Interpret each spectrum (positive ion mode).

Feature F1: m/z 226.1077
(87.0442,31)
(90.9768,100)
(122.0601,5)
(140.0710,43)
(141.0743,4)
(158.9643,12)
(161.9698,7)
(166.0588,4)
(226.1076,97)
Best ion formula, uncertain: C11H16NO4+. Another ion of the same compound would help confirm this. RT 0.3 min.

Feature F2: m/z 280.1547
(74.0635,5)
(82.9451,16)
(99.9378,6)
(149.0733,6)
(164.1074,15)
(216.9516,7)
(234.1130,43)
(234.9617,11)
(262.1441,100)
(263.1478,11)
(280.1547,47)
Candidate ion formulas, none certain: C15H22NO4+ (score 0.91, explains 50%). Top candidate: [M+H]+ of C15H21NO4. Under C15H22NO4+: peaks explained: 262.1441 C15H20NO3+, 234.1130 C13H16NO3+, 164.1074 C10H14NO+. Precursor loses H2O to 262.1441, C2H6O to 234.1130. RT 1.7 min.

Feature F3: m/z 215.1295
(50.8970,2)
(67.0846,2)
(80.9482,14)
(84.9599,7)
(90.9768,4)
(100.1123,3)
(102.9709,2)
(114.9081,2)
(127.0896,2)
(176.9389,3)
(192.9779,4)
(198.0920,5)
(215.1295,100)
Likely inorganic or metal-containing ion. RT 0.7 min.

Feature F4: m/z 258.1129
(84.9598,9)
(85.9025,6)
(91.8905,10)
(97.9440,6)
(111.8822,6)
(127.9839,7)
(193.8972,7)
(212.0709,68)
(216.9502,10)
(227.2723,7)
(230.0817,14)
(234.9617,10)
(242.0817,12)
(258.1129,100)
Best ion formula, uncertain: C15H16NO3+. A better scan would help confirm this. RT 2.4 min.
Fragment ions: 212.0709 C13H10NO2+; 230.0817 C13H12NO3+; 242.0817 C14H12NO3+; 258.1129 C15H16NO3+ (precursor)

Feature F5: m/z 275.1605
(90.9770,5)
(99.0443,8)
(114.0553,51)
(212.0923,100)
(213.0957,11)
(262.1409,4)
Candidate ion formulas, none certain: C12H23N2O5+ (score 0.33, explains 46%). Small ions: 114.0553 C5H8NO2+, 99.0443 C5H7O2+. RT 0.5 min.

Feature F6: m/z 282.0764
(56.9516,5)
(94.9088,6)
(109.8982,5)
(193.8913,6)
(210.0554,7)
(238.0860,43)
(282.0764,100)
Likely formula C16H11NO4 ([M+H]+, ion C16H12NO4+). RT 0.9 min.
Fragment ions: 210.0554 C13H8NO2+; 238.0860 C15H12NO2+; 282.0764 C16H12NO4+ (precursor)

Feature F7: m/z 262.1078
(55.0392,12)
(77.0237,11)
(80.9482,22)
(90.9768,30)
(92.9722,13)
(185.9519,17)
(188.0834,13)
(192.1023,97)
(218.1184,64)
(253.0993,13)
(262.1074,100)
Best ion formula, uncertain: C14H16NO4+. RT 0.3 min.
Fragment ions: 77.0237 C2H5O3+; 188.0834 C12H12O2+•; 192.1023 C11H14NO2+; 218.1184 C13H16NO2+; 262.1074 C14H16NO4+ (precursor)

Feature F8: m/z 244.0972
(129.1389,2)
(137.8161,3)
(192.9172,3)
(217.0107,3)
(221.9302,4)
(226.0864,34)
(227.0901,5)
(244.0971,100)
Likely formula C14H13NO3 ([M+H]+, ion C14H14NO3+). RT 1.1 min.
Fragment ions: 226.0864 C14H12NO2+; 244.0971 C14H14NO3+ (precursor)

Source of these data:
Instrument: Q Exactive
Run type: pooled QC
Study: U19 T1000 Serum Untargeted Metabolomics
